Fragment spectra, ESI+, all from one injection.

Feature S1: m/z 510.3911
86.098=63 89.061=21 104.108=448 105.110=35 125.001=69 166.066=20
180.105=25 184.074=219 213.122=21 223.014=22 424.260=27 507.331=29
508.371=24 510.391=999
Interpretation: Fragments with one fitting formula: 104.108 C5H14NO+. Often a marker: 104.108 (choline); isomers are possible. Tentative formulas, best first: C26H57NO6P+ 0.44. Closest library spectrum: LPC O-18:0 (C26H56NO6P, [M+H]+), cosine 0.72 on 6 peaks; too weak to name it. Retention time: 563 s.

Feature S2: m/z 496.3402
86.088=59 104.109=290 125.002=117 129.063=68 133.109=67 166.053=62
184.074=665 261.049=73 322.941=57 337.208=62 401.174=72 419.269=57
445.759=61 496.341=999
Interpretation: Composition C24H51NO7P+; not identified further. Retention time: 537 s.

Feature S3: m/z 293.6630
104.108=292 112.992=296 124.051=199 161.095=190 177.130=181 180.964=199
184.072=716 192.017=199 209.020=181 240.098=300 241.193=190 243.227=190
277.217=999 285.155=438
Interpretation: No confident formula. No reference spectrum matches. Retention time: 531 s.

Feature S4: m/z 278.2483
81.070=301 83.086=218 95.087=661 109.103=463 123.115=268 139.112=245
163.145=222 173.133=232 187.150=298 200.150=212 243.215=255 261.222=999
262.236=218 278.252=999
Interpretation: Fragments with one fitting formula: 83.086 C6H11+, 81.070 C6H9+. No confident formula. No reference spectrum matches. Retention time: 562 s.

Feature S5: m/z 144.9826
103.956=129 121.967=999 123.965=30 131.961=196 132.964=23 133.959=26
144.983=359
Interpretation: Reads as inorganic or metal-containing ion. This scan alone may not settle the call. Retention time: 524 s.

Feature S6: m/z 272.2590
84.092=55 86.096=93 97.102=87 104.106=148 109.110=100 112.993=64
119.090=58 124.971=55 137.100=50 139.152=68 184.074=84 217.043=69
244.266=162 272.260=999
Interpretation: Neutral losses: CO to 244.266. Fragments with one fitting formula: 97.102 C7H13+. No confident formula. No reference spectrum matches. Retention time: 528 s.

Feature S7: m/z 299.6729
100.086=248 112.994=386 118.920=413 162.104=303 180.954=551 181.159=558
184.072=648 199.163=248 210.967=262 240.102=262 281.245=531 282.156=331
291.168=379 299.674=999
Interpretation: No confident formula. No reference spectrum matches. Retention time: 555 s.

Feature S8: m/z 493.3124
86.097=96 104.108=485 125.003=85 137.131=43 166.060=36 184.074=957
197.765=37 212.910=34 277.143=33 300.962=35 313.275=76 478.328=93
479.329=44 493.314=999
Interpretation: Fragments with one fitting formula: 104.108 C5H14NO+, 86.097 C5H12N+. Often a marker: 104.108 (choline); isomers are possible. No confident formula. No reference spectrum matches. Retention time: 520 s.

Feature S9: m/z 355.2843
81.070=271(C6H9+) 95.087=169(C7H11+) 97.102=187(C7H13+) 109.103=262 123.117=358(C9H15+) 149.133=170(C11H17+)
151.147=157 245.226=817 246.232=150 263.237=999(C18H31O+ (loss of C3H8O3)) 264.238=280 331.304=253
337.278=387 355.285=387(C21H39O4+ precursor)
Interpretation: C21H39O4+; most likely C21H38O4 as [M+H]+. No structure assigned. This scan alone may not settle the call. Retention time: 590 s.

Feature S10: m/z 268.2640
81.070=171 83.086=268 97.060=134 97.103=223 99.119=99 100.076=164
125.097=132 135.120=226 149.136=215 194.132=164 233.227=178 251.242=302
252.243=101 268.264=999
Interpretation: Tentative composition C17H34NO+. Retention time: 589 s.

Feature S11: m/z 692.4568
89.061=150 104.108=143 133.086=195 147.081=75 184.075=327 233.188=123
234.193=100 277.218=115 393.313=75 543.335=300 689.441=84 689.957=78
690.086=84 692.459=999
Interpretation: Fragments with one fitting formula: 133.086 C6H13O3+, 104.108 C5H14NO+, 89.061 C4H9O2+. Often a marker: 133.086 (polyethylene glycol unit), 104.108 (choline), 89.061 (polyethylene glycol unit); isomers are possible. No confident formula. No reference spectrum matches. Retention time: 555 s.

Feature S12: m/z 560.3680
89.060=254 109.103=236(C8H13+) 117.089=127 129.088=129 146.983=132(C2H5NaO4P+) 163.149=129(C12H19+)
263.238=800(C18H31O+) 264.246=156 280.265=629(C18H34NO+) 337.201=156 478.340=163 501.293=323
558.009=174 560.375=999(C27H56NNaO7P+ precursor)
Interpretation: Tentatively the lipid LPC 19:0 (C27H56NO7P, [M+Na]+). This scan alone may not settle the call. Retention time: 577 s.

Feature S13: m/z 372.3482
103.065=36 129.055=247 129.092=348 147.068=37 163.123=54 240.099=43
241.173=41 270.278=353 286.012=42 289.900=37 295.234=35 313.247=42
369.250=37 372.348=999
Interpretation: Fragments with one fitting formula: 129.092 C7H13O2+. No confident formula. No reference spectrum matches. Retention time: 511 s.

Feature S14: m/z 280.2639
81.071=186(C6H9+) 83.086=166(C6H11+) 95.087=213(C7H11+) 97.102=142(C7H13+) 109.102=196(C8H13+) 114.092=117(C6H12NO+)
123.117=130(C9H15+) 135.117=115(C10H15+) 142.123=106(C8H16NO+) 156.138=108(C9H18NO+) 245.228=407(C18H29+ (loss of H2O + NH3)) 263.238=910(C18H31O+ (loss of NH3))
264.242=201 280.264=999(C18H34NO+ precursor)
Interpretation: Likely the lipid FA 18:2 amide (C18H33NO, [M+H]+). Retention time: 577 s.

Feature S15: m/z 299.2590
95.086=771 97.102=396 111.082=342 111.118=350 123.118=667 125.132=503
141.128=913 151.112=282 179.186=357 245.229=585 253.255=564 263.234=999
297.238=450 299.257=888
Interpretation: Neutral losses: CH2O2 to 253.255, 3 H2O to 245.229. Fragments with one fitting formula: 97.102 C7H13+, 95.086 C7H11+. No confident formula. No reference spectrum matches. Retention time: 569 s.

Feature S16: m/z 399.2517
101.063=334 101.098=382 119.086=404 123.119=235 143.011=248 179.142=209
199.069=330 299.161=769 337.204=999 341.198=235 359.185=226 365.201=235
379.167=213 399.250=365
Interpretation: Tentative composition C18H40O7P+. This scan alone may not settle the call. Much of the strong signal is not assigned to this ion. Retention time: 525 s.

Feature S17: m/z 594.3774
124.999=70 166.063=44(C5H13NO3P+) 167.114=44 184.075=999(C5H15NO4P+) 185.075=44 186.076=55(C8H12NO4+)
263.136=40 284.136=40 320.254=40 428.780=55 434.921=40 544.619=40
571.244=42 594.378=809(C29H57NO9P+ precursor)
Interpretation: C29H57NO9P+; most likely C29H56NO9P as [M+H]+. No structure assigned. Likely class: Glycerophospholipids. Retention time: 532 s.

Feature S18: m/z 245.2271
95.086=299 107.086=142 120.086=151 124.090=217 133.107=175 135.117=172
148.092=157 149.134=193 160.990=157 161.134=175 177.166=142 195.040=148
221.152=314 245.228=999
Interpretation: Composition C18H29+; not identified further. This scan alone may not settle the call. Retention time: 586 s.

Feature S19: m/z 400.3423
85.029=468(C4H5O2+) 144.101=35 239.239=12 283.252=12 337.206=54 338.345=13
341.270=24(C20H37O4+ (loss of C3H9N)) 341.718=10 355.219=15 356.205=9 398.321=11 400.343=999(C23H46NO4+ precursor)
Interpretation: Composition C23H46NO4+; not identified further. This scan alone may not settle the call. Retention time: 530 s.

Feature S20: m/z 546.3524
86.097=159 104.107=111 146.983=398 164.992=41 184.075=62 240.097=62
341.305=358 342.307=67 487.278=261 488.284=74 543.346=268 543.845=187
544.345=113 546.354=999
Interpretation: Likely the lipid LPC 18:0 (C26H54NO7P, [M+Na]+). Retention time: 542 s.

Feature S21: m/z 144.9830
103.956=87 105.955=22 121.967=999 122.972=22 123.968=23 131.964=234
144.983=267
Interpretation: Tentative composition C5H2N2NaS+. This spectrum alone may not be enough to confirm it. Much of the strong signal is not assigned to this ion. Retention time: 579 s.

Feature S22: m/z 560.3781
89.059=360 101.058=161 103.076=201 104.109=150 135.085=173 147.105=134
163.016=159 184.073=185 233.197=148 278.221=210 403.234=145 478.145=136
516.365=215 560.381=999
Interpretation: Fragments with one fitting formula: 103.076 C5H11O2+. No confident formula. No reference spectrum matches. Retention time: 562 s.

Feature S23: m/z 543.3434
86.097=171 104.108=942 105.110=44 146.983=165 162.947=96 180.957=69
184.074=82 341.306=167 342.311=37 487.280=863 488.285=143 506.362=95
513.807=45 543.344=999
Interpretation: Fragments with one fitting formula: 104.108 C5H14NO+, 86.097 C5H12N+. Often a marker: 104.108 (choline); isomers are possible. No confident formula. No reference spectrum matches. Retention time: 551 s.

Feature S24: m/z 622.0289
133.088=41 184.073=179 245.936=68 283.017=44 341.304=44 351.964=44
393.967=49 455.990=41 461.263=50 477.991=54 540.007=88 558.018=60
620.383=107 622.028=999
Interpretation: Neutral losses: CH2O2 + H2O to 558.018. No confident formula. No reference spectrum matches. Retention time: 546 s.

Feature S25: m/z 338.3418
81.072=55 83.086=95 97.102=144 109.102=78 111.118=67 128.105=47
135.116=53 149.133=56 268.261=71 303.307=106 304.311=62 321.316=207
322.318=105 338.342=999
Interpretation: Composition C22H44NO+; not identified further. This scan alone may not settle the call. Retention time: 522 s.

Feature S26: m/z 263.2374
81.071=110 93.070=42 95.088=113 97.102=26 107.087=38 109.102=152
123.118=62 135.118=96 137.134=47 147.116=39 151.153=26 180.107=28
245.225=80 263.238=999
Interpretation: Composition C18H31O+; not identified further. Retention time: 583 s.

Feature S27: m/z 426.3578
85.030=359(C4H5O2+) 95.086=12 97.102=8 107.086=14 109.103=12 111.119=9
144.102=29(C7H14NO2+) 149.132=9 265.259=12 283.195=9 341.175=13 367.294=17
368.292=11 426.358=999(C25H48NO4+ precursor)
Interpretation: Composition C25H48NO4+; not identified further. Likely class: Fatty Acyls. This scan alone may not settle the call. Retention time: 544 s.

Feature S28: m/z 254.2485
81.071=52(C6H9+) 83.086=117(C6H11+) 95.087=47(C7H11+) 97.102=71(C7H13+) 100.077=37(C5H10NO+) 114.092=54(C6H12NO+)
121.101=43(C9H13+) 123.118=45(C9H15+) 128.109=45 135.118=61(C10H15+) 149.133=46 219.212=196(C16H27+ (loss of H2O + NH3))
237.223=157(C16H29O+ (loss of NH3)) 254.249=999(C16H32NO+ precursor)
Interpretation: C16H32NO+; most likely C16H31NO as [M+H]+. No structure assigned. Likely class: Fatty Acyls. Retention time: 559 s.

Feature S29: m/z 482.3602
86.097=56(C5H12N+) 104.108=541(C5H14NO+) 105.111=34 125.000=125(C2H6O4P+) 184.074=263(C5H15NO4P+) 185.076=26
240.097=11 480.347=41 482.361=999(C24H53NO6P+ precursor)
Interpretation: Likely the lipid LPC O-16:0 (C24H52NO6P, [M+H]+). Retention time: 515 s.

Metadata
Species: Mus musculus
MS platform: maXis 4G
Run details: dose: undiluted; extract: methanol; setting: specific-pathogen-free; material: peripheral blood plasma
Title: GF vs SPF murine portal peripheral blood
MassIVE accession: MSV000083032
